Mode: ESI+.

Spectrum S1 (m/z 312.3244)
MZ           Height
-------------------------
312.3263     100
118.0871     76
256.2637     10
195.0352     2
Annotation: Ion formula probably C20H42NO+. A better scan would help confirm this. RT = 3.7 min

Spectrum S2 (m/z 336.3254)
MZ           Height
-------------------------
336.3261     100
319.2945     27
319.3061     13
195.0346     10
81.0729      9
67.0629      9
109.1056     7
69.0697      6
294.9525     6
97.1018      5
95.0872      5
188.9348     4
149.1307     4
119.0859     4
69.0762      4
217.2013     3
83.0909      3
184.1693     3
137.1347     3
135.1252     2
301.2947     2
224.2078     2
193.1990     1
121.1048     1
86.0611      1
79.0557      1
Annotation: Ion formula probably C22H42NO+. RT = 3.8 min

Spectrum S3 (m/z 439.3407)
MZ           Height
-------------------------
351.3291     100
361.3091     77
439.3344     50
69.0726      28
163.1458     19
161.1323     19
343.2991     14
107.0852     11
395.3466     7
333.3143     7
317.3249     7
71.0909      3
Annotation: Fragments with one fitting formula: 161.1323 C12H17+, 107.0852 C8H11+. No confident formula. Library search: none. RT = 4.0 min

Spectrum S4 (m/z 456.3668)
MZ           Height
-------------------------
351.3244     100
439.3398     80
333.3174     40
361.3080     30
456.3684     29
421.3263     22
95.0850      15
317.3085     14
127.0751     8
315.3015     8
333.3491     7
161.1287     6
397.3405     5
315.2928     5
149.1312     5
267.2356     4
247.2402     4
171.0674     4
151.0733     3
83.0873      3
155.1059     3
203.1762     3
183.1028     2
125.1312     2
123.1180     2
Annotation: Ion formula probably C26H50NO5+. Another ion of the same compound would help confirm this. RT = 4.0 min

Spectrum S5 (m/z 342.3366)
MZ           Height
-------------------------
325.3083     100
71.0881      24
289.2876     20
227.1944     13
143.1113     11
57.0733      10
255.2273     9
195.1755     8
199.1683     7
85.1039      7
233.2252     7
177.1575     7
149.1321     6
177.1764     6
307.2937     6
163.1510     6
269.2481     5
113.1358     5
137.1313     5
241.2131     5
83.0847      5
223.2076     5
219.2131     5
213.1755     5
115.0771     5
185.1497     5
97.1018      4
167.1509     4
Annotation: Ion formula probably C21H44NO2+. RT = 4.0 min

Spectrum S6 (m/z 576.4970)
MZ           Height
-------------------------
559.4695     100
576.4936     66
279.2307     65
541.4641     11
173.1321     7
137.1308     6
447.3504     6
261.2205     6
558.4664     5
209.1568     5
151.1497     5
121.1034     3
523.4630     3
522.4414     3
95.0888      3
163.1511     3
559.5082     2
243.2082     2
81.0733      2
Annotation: Precursor loses H2O + NH3 to 541.4641. Tentative formulas, best first: C34H67NNaO4+ (score 0.09, explains 63%). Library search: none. RT = 4.1 min

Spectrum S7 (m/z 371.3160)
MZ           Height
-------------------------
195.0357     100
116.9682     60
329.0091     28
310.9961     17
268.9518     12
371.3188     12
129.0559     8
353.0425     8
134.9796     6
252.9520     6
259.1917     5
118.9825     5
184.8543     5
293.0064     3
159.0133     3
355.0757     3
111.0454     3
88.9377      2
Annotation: Ion formula probably C22H43O4+. A better scan would help confirm this. Some main peaks are unassigned, so the spectrum may be mixed. RT = 4.2 min

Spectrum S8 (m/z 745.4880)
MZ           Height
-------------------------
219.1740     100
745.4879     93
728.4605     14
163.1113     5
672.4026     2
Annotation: Tentatively CC(C)(C)c1cc(Cn2c(=O)n(Cc3cc(C(C)(C)C)c(O)c(C(C)(C)C)c3)c(=O)n(Cc3cc(C(C)(C)C)c(O)c(C(C)(C)C)c3)c2=O)ccc1O (C44H61N3O6, [M+NH4]+). Likely class: Benzene and substituted derivatives. RT = 4.2 min.
Annotated peaks: 745.4879 C44H65N4O6+ precursor; 219.1740 C15H23O+; 163.1113 C11H15O+
Chance of each structure for C44H61N3O6 [M+NH4]+: CC(C)(C)c1cc(Cn2c(=O)n(Cc3cc(C(C)(C)C)c(O)c(C(C)(C)C)c3)c(=O)n(Cc3cc(C(C)(C)C)c(O)c(C(C)(C)C)c3)c2=O)ccc1O: 0.67; other: 0.33

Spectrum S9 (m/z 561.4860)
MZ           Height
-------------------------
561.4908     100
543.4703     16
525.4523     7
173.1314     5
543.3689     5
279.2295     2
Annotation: Ion formula probably C36H65O4+. RT = 4.2 min

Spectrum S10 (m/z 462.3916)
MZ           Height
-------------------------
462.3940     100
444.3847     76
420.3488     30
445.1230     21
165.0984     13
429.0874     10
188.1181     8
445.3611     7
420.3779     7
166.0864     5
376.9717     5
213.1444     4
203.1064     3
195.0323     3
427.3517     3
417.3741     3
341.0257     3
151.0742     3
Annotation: Ion formula probably C29H52NO3+. RT = 4.4 min.
Annotated peaks: 462.3940 C29H52NO3+ precursor; 444.3847 C29H50NO2+; 420.3488 C26H46NO3+; 417.3741 C28H49O2+; 203.1064 C13H15O2+; 166.0864 C9H12NO2+

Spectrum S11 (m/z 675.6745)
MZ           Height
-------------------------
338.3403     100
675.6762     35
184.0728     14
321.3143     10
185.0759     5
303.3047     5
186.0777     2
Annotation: Composition C44H87N2O2+; not identified further. Another ion of the same compound would help confirm this. RT = 4.5 min

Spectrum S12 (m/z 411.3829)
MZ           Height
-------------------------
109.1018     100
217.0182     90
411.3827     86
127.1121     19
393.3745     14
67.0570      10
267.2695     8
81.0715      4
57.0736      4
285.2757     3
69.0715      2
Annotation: Ion formula probably C26H51O3+. RT = 4.6 min.
Annotated peaks: 411.3827 C26H51O3+ precursor; 393.3745 C26H49O2+; 267.2695 C18H35O+; 127.1121 C8H15O+; 109.1018 C8H13+

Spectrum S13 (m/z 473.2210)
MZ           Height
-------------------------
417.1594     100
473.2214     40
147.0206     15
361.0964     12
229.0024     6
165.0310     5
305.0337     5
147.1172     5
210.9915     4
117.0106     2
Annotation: Precursor loses C4H8 to 417.1594. Fragments with one fitting formula: 147.1172 C11H15+. Tentative formulas, best first: C23H39O6P2+ (score 0.23, explains 94%). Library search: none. RT = 4.6 min

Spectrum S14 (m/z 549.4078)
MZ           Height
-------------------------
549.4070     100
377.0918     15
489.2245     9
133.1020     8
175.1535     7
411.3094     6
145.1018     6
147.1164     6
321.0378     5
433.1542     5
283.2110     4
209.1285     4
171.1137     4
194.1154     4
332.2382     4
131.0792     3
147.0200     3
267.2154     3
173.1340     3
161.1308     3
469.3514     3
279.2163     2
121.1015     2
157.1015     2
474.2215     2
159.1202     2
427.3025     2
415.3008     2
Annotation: Fragments with one fitting formula: 173.1340 C13H17+, 157.1015 C12H13+, 147.1164 C11H15+, 145.1018 C11H13+, 133.1020 C10H13+, 121.1015 C9H13+. No confident formula. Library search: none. RT = 4.6 min

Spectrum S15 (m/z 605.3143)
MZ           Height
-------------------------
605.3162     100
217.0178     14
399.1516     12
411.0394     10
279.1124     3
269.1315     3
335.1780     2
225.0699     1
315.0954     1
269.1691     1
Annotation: Tentatively Bis (2,4-di-tert-butylphenyl) pentaerythritol diphosphite, CC(C)(C)c1ccc(OP2OCC3(CO2)COP(Oc2ccc(C(C)(C)C)cc2C(C)(C)C)OC3)c(C(C)(C)C)c1 (C33H50O6P2, [M+H]+). RT = 4.6 min.
Annotated peaks: 605.3162 C33H51O6P2+ precursor; 399.1516 C19H29O5P2+; 335.1780 C19H28O3P+; 279.1124 C8H25O6P2+; 217.0178 C8H11O3P2+
Chance of each structure for C33H50O6P2 [M+H]+: Bis (2,4-di-tert-butylphenyl) pentaerythritol diphosphite, CC(C)(C)c1ccc(OP2OCC3(CO2)COP(Oc2ccc(C(C)(C)C)cc2C(C)(C)C)OC3)c(C(C)(C)C)c1: 0.54; other: 0.46

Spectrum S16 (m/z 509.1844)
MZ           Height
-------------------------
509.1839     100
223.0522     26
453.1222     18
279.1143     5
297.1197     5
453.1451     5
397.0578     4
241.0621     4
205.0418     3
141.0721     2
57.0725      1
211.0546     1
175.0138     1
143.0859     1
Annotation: Reads as metal adduct ion. RT = 4.7 min

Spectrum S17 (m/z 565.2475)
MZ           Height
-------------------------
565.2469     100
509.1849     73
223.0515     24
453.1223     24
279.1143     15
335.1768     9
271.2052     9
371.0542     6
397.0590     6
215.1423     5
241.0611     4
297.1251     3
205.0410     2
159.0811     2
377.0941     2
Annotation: Ion formula probably C29H43O7P2+. RT = 4.7 min.
Annotated peaks: 565.2469 C29H43O7P2+ precursor; 509.1849 C25H35O7P2+; 453.1223 C21H27O7P2+; 397.0590 C17H19O7P2+; 271.2052 C19H27O+; 215.1423 C15H19O+

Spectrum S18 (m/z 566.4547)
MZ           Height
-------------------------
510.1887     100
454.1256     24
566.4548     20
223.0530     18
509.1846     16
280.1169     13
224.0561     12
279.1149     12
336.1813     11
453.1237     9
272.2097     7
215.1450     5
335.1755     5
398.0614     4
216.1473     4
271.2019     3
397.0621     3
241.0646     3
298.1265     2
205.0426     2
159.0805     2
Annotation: Ion formula probably C30H65NO6P+. RT = 4.7 min

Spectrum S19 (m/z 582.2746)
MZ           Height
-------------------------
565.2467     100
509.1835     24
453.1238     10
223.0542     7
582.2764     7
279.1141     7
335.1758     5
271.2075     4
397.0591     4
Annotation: Ion formula probably C29H46NO7P2+. RT = 4.7 min.
Annotated peaks: 582.2764 C29H46NO7P2+ precursor; 565.2467 C29H43O7P2+; 509.1835 C25H35O7P2+; 453.1238 C21H27O7P2+; 397.0591 C17H19O7P2+; 271.2075 C19H27O+

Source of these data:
Source: Homo sapiens
Sample metadata: material: plasma; method: QTOF positive mode
Project: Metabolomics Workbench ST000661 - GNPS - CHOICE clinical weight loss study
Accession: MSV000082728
